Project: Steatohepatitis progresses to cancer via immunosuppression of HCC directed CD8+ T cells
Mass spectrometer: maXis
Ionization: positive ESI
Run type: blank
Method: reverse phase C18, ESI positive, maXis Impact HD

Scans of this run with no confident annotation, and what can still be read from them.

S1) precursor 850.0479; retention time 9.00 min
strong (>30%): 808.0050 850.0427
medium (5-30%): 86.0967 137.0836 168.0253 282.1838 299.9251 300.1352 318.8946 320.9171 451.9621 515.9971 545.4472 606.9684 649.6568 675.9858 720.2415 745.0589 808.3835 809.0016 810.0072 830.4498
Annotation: Mass differences fit C3H6 to 808.0050.

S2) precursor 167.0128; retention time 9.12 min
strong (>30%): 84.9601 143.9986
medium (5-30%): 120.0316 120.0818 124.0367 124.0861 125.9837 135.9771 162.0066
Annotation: Likely calcium adduct ion: CaC5H7N2O2+.

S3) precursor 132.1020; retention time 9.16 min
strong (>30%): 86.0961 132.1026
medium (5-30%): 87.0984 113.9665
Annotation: [M+H]+ of C6H13NO2; a weak lead is Leucine, CC(C)CC(N)C(=O)O or something close to it. Class: Carboxylic acids and derivatives.
Ranked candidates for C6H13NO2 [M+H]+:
0.61 Leucine, CC(C)CC(N)C(=O)O
0.07 Isoleucine, CCC(C)C(N)C(=O)O
0.32 not listed
Peak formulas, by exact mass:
132.1026: C6H14NO2+ (precursor)
86.0961: C5H12N+

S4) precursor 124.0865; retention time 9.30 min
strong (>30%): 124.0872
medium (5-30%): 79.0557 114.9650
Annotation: Tentative composition C6H10N3+. A better scan would help confirm this.

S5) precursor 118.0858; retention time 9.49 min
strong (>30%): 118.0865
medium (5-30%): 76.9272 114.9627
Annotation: Tentative composition C5H12NO2+. A better scan would help confirm this.

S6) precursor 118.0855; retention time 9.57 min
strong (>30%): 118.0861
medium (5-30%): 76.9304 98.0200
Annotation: Composition C5H12NO2+; not identified further. A better scan would help confirm this.

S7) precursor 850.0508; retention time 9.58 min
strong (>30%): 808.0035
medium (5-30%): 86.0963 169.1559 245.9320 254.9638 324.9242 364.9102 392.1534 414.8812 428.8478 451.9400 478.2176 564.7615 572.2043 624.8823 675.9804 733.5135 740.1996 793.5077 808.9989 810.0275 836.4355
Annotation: Mass differences fit C3H6 to 808.0035.

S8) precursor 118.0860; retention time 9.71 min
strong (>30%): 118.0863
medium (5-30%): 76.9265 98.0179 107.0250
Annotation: Tentative composition C5H12NO2+.

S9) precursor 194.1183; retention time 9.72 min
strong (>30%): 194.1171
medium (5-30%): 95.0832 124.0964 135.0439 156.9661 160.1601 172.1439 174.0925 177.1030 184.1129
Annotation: Tentative composition C11H16NO2+.

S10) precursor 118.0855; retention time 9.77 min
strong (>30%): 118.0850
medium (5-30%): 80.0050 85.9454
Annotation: Tentative composition C5H12NO2+. A better scan would help confirm this.

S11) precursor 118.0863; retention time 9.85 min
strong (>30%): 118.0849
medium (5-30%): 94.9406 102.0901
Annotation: Composition C5H12NO2+; not identified further. A better scan would help confirm this.

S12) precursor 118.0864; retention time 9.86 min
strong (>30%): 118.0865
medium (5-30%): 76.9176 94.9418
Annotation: Composition C5H12NO2+; not identified further. A better scan would help confirm this.

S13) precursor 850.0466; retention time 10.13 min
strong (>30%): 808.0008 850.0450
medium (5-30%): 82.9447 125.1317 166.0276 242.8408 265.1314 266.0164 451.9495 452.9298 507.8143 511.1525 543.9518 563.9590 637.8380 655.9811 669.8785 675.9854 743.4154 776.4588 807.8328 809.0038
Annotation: Mass differences fit C3H6 to 808.0008.

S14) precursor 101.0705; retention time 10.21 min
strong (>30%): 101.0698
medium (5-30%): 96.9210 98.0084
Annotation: Tentative composition C4H9N2O+. A better scan would help confirm this.

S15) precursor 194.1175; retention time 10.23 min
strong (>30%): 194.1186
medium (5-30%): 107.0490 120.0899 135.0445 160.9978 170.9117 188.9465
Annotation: Tentative composition C11H16NO2+.
Peak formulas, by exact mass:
194.1186: C11H16NO2+ (precursor)
135.0445: C8H7O2+
107.0490: C7H7O+

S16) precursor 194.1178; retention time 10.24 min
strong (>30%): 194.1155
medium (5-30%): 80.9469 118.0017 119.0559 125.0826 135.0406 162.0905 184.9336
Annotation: Composition C11H16NO2+; not identified further. A better scan would help confirm this.

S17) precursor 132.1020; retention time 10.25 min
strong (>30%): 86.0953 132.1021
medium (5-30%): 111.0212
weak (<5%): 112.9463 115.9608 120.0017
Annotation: [M+H]+ of C6H13NO2; a weak lead is Leucine, CC(C)CC(N)C(=O)O or something close to it.
Ranked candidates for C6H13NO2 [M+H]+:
0.63 Leucine, CC(C)CC(N)C(=O)O
0.06 Isoleucine, CCC(C)C(N)C(=O)O
0.31 not listed
Peak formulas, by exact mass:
132.1021: C6H14NO2+ (precursor)
86.0953: C5H12N+

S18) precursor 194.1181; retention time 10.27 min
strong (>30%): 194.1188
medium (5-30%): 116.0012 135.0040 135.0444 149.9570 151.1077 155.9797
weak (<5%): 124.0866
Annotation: Tentative composition C11H16NO2+. A better scan would help confirm this.

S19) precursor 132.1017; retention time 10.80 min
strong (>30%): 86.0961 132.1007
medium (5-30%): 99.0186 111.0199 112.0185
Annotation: [M+H]+ of C6H13NO2; a weak lead is Leucine, CC(C)CC(N)C(=O)O or something close to it. Class: Carboxylic acids and derivatives.
Ranked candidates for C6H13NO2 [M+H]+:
0.63 Leucine, CC(C)CC(N)C(=O)O
0.06 Isoleucine, CCC(C)C(N)C(=O)O
0.31 not listed
Peak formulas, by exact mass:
132.1007: C6H14NO2+ (precursor)
86.0961: C5H12N+

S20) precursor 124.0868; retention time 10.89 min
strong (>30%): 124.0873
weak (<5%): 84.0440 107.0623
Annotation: Tentative composition C6H10N3+. A better scan would help confirm this.

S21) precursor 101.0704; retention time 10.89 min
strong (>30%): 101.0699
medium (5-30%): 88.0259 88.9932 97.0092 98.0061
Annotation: Tentative composition C4H9N2O+. A better scan would help confirm this.

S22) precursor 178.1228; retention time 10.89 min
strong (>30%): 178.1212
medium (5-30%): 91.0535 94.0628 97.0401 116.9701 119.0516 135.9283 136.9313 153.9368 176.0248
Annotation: Composition C11H16NO+; not identified further. A better scan would help confirm this.
